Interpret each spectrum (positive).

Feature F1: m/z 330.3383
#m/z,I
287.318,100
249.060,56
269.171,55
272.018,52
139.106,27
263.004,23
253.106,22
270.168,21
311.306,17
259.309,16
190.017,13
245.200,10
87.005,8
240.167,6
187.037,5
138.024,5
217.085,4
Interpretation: Tentative composition C20H44NO2+. Some main peaks are unassigned, so the spectrum may be mixed. Observed at 32.4 min.

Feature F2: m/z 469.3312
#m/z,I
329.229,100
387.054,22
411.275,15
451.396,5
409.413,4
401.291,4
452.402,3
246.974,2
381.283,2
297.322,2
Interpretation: Tentative composition C28H46NaO4+. A better scan would help confirm this. Observed at 32.2 min.

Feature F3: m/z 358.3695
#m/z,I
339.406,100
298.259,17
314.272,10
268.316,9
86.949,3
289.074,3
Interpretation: Tentative composition C22H48NO2+. Observed at 32.4 min.

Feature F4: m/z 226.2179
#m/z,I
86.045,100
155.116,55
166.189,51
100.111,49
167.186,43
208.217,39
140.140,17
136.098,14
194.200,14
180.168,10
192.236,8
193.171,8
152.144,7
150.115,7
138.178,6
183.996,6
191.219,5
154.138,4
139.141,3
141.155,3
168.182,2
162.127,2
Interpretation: Tentative composition C14H28NO+. A better scan would help confirm this. Some main peaks are unassigned, so the spectrum may be mixed. Observed at 32.3 min.

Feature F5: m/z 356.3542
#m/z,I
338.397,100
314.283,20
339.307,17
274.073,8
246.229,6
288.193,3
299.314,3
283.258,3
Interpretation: Ion formula C22H46NO2+; adduct and structure open. Some main peaks are unassigned, so the spectrum may be mixed. Observed at 32.1 min.

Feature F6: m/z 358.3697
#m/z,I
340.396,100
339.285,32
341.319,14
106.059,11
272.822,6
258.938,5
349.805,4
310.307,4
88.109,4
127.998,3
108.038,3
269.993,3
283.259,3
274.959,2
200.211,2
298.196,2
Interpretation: Tentative composition C22H48NO2+. Observed at 32.2 min.

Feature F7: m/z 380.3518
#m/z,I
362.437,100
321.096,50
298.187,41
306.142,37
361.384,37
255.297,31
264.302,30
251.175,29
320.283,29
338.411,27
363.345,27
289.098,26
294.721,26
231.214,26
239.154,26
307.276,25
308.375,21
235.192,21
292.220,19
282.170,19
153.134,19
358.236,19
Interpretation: Ion formula C22H47NNaO2+; adduct and structure open. This ion alone may not settle the call. Observed at 32.2 min.

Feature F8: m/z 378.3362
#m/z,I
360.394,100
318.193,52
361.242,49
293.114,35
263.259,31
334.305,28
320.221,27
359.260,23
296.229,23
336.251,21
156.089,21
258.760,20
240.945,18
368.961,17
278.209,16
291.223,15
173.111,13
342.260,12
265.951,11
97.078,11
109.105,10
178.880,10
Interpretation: Tentative composition C22H45NNaO2+. This ion alone may not settle the call. Some main peaks are unassigned, so the spectrum may be mixed. Observed at 32.3 min.

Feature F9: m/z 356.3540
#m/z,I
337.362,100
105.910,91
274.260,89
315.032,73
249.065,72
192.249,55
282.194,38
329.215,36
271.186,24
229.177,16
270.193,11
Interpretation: Tentative composition C22H46NO2+. Some main peaks are unassigned, so the spectrum may be mixed. Observed at 32.6 min.

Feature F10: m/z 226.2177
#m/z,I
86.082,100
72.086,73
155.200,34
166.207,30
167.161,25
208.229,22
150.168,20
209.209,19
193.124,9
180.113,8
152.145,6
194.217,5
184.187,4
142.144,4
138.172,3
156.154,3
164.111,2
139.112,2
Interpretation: Tentative composition C14H28NO+. A better scan would help confirm this. Some main peaks are unassigned, so the spectrum may be mixed. Observed at 32.2 min.

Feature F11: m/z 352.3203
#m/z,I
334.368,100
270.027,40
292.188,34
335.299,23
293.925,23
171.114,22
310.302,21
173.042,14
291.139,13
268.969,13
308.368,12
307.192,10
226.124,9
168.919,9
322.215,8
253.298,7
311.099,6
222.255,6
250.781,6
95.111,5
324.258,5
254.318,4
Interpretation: Tentative composition C20H43NNaO2+. This ion alone may not settle the call. Some main peaks are unassigned, so the spectrum may be mixed. Observed at 32.2 min.

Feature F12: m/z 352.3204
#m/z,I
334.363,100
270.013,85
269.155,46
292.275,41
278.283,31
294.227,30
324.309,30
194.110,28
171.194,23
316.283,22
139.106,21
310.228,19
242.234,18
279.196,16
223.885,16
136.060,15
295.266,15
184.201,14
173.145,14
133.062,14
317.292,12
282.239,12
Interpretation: Tentative composition C20H43NNaO2+. This ion alone may not settle the call. Some main peaks are unassigned, so the spectrum may be mixed. Observed at 32.4 min.

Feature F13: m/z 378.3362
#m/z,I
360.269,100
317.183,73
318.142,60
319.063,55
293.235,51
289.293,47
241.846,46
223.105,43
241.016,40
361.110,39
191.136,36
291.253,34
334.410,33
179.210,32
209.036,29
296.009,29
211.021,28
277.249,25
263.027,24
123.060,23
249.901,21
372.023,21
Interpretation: Tentative composition C22H45NNaO2+. This ion alone may not settle the call. Some main peaks are unassigned, so the spectrum may be mixed. Observed at 32.1 min.

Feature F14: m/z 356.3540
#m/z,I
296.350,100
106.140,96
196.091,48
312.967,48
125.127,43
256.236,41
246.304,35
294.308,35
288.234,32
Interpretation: Tentative composition C22H46NO2+. Observed at 32.4 min.

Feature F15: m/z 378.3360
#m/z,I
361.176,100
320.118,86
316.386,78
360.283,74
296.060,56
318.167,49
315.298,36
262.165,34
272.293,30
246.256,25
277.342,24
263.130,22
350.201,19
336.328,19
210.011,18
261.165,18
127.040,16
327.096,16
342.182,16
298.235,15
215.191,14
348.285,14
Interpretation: Tentative composition C22H45NNaO2+. This ion alone may not settle the call. Some main peaks are unassigned, so the spectrum may be mixed. Observed at 32.4 min.

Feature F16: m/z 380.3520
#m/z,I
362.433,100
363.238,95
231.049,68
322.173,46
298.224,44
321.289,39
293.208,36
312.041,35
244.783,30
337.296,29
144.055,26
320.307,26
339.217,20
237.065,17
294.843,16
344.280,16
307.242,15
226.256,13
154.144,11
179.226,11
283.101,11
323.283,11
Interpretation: Tentative composition C22H47NNaO2+. This ion alone may not settle the call. Some main peaks are unassigned, so the spectrum may be mixed. Observed at 32.6 min.

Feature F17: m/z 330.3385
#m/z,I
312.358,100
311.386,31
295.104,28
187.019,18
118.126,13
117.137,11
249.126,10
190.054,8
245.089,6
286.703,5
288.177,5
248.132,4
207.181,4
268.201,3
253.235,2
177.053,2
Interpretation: Tentative composition C20H44NO2+. Some main peaks are unassigned, so the spectrum may be mixed. Observed at 32.3 min.

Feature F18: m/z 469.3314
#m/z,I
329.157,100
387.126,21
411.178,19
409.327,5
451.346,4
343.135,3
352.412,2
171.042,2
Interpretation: Tentative composition C28H46NaO4+. A better scan would help confirm this. Some main peaks are unassigned, so the spectrum may be mixed. Observed at 32.6 min.

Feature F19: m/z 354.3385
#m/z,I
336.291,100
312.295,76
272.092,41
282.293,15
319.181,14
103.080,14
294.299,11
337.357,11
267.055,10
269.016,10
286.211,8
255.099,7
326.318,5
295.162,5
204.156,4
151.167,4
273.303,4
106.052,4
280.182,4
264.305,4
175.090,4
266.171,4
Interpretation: Tentative composition C22H44NO2+. Some main peaks are unassigned, so the spectrum may be mixed. Observed at 32.5 min.

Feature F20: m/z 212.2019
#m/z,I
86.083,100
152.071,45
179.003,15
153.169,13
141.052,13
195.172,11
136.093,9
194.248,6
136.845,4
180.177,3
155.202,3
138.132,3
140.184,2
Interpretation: Tentative composition C13H26NO+. Some main peaks are unassigned, so the spectrum may be mixed. Observed at 32.2 min.

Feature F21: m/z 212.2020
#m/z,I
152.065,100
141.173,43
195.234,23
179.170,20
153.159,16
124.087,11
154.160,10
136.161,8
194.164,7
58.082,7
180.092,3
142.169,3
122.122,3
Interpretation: Tentative composition C13H26NO+. Some main peaks are unassigned, so the spectrum may be mixed. Observed at 32.5 min.

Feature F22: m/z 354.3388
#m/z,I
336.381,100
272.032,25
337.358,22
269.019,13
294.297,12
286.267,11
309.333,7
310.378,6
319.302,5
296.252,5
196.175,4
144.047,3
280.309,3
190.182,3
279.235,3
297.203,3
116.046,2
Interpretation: Ion formula C22H44NO2+; adduct and structure open. A better scan would help confirm this. Some main peaks are unassigned, so the spectrum may be mixed. Observed at 32.3 min.

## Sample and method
Sample origin: Homo sapiens
MS platform: LTQ Orbitrap Velos
Preparation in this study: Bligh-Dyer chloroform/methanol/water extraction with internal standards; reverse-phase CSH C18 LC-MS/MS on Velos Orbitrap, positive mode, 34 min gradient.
Time: 48 h
Treatment: viral protein orf7a plasmid
Strain: HEK293T
Material: cells
Study: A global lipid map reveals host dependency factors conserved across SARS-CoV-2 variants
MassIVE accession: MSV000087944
